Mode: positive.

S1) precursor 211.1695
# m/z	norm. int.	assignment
55.0548	1332	C4H7+ (loss of C9H16O2)
67.0546	1276	C5H7+ (loss of C8H16O2)
69.0702	1729	C5H9+ (loss of C8H14O2)
81.0701	2378	C6H9+ (loss of C7H14O2)
83.0493	1462	C5H7O+ (loss of C8H16O)
83.0856	2090	C6H11+ (loss of C7H12O2)
93.0699	1453	C7H9+ (loss of C6H14O2)
95.0855	4473	C7H11+ (loss of C6H12O2)
99.0441	1090	C5H7O2+ (loss of C8H16)
105.0700	1421	C8H9+ (loss of C5H14O2)
107.0855	2693	C8H11+ (loss of C5H12O2)
109.0648	1702	C7H9O+ (loss of C6H14O)
109.1012	10000	C8H13+ (loss of C5H10O2)
119.0855	4102
121.1012	1765
123.0804	2084	C8H11O+ (loss of C5H12O)
123.1168	1340	C9H15+ (loss of C4H8O2)
124.0757	4814
126.0913	1622
133.1012	4639	C10H13+ (loss of C3H10O2)
135.1168	9312	C10H15+ (loss of C3H8O2)
137.0962	2388	C9H13O+ (loss of C4H10O)
138.0913	2073
147.1168	1433	C11H15+ (loss of C2H8O2)
151.1118	1721	C10H15O+ (loss of C3H8O)
151.1482	1678	C11H19+ (loss of C2H4O2)
164.1069	1116
165.1513	5874
166.1226	2239
167.0703	2354
171.0566	1438
175.1481	4409	C13H19+ (loss of 2 H2O)
179.1486	2114
180.0618	1934
193.1586	2380	C13H21O+ (loss of H2O)
194.1174	1819
-> Ion C13H23O2+, likely [M+H]+ of C13H22O2; structure open. RT = 2.7 min

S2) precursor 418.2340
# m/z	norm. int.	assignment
56.0500	1093	C3H6N+
82.0653	433	C5H8N+
114.0552	465	C5H8NO2+
126.0551	480	C6H8NO2+
128.0707	887	C6H10NO2+
136.1121	371
146.0966	462	C10H12N+
160.1121	520	C11H14N+
166.0864	1903	C9H12NO2+
168.1021	550	C9H14NO2+
180.1021	2246	C10H14NO2+
188.1437	317
194.1177	1564	C11H16NO2+
206.1178	2725	C12H16NO2+
207.0918	567	C14H11N2+
208.0766	484	C14H10NO+
219.1256	389
220.1336	5088	C13H18NO2+ (loss of C9H14N2O3)
223.0870	1389	C14H11N2O+ (loss of C8H21NO4)
232.1334	3201	C14H18NO2+ (loss of C8H14N2O3)
249.1600	2676	C14H21N2O2+ (loss of C8H11NO3)
275.1389	508	C15H19N2O3+ (loss of C7H13NO2)
276.1218	407	C15H18NO4+ (loss of C7H14N2O)
291.1700	728	C16H23N2O3+ (loss of C6H9NO2)
292.1173	542	C15H18NO5+ (loss of C7H14N2)
293.1493	10000	C15H21N2O4+ (loss of C7H11NO)
294.1588	730
418.2342	895	precursor
-> Ion formula probably C22H32N3O5+. RT = 3.0 min

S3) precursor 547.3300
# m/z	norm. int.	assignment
55.0548	513	C4H7+
83.0857	833	C6H11+
86.0966	345
124.0757	348
126.0914	870	C7H12NO+
134.0964	457	C9H12N+
166.0864	355
180.1021	1835	C10H14NO2+
225.1389	859	C15H17N2+
255.1492	432	C16H19N2O+
257.1644	400	C16H21N2O+
271.1441	1044	C16H19N2O2+
272.1514	3328	C16H20N2O2+•
273.1552	348
283.1439	460	C17H19N2O2+
297.1593	3403	C18H21N2O2+
298.1669	10000	C18H22N2O2+•
299.1713	1254
303.1695	590	C17H23N2O3+
421.2335	698
422.2433	5220	C25H32N3O3+ (loss of C7H11NO)
423.2483	950
547.3270	5513	precursor
-> Ion formula probably C32H43N4O4+. This scan alone may not settle the call. RT = 3.6 min

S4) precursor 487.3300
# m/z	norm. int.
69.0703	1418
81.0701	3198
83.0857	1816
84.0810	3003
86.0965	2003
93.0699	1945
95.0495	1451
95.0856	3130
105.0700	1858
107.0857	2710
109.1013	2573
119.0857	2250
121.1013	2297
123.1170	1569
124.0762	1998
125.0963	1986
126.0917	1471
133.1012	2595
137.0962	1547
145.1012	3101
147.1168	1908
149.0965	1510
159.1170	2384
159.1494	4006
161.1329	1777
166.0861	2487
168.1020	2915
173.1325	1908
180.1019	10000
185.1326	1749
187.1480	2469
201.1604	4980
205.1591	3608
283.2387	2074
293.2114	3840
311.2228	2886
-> Fragments with one fitting formula: 173.1325 C13H17+, 161.1329 C12H17+, 159.1170 C12H15+, 149.0965 C10H13O+, 147.1168 C11H15+, 145.1012 C11H13+, 133.1012 C10H13+, 126.0917 C7H12NO+, 124.0762 C7H10NO+, 123.1170 C9H15+, 119.0857 C9H11+, 109.1013 C8H13+, 107.0857 C8H11+, 105.0700 C8H9+, 95.0856 C7H11+, 95.0495 C6H7O+, 93.0699 C7H9+, 86.0965 C5H12N+, 84.0810 C5H10N+, 83.0857 C6H11+, 81.0701 C6H9+, 69.0703 C5H9+. Often a marker: 86.0965 (leucine or isoleucine immonium), 84.0810 (lysine or pipecolate immonium); isomers are possible. RT = 3.5 min

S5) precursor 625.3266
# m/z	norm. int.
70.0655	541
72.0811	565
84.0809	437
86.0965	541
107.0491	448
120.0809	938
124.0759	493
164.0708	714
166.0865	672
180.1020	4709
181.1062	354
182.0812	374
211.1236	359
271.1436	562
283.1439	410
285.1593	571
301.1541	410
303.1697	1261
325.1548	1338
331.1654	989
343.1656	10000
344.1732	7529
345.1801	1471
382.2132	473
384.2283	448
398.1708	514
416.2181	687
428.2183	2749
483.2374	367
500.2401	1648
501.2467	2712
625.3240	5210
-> Fragments with one fitting formula: 120.0809 C8H10N+, 86.0965 C5H12N+, 72.0811 C4H10N+, 70.0655 C4H8N+. RT = 2.8 min

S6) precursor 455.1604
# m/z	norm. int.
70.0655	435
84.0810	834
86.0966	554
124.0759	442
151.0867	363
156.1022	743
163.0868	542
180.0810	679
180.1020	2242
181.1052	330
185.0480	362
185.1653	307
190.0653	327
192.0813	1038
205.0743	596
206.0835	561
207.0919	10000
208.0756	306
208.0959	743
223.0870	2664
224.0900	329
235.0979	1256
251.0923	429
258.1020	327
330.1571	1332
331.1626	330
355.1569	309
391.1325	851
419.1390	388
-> Tentative formulas, best first: C27H23N2O5+ 0.15. Fragments with one fitting formula: 156.1022 C8H14NO2+, 86.0966 C5H12N+, 84.0810 C5H10N+. RT = 2.9 min

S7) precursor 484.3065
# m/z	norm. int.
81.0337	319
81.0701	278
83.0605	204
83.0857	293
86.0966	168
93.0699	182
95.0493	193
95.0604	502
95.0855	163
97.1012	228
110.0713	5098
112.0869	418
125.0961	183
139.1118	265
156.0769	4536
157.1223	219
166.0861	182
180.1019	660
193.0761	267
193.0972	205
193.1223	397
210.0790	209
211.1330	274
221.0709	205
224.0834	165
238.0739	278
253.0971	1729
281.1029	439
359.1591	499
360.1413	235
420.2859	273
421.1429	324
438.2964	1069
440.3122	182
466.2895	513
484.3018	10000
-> Fragments with one fitting formula: 95.0604 C5H7N2+, 83.0857 C6H11+, 81.0701 C6H9+. RT = 3.1 min

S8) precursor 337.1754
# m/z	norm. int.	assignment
124.0758	1359	C7H10NO+
136.0757	829	C8H10NO+
164.0708	10000	C9H10NO2+ (loss of C8H15NO3)
182.0813	9072	C9H12NO3+ (loss of C8H13NO2)
-> Ion formula probably C17H25N2O5+. This ion alone may not settle the call. RT = 2.8 min

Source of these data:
Sample origin: Homo sapiens
Mass spectrometer: Q Exactive
Preparation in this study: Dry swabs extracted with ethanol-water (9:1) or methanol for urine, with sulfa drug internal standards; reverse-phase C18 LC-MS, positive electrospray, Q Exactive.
Clinical group: healthy
Extract: ethanol-water (9:1)
Method: C18 positive ESI, Q Exactive
Material: feces
Study: Amerindians UrbanizationGradient
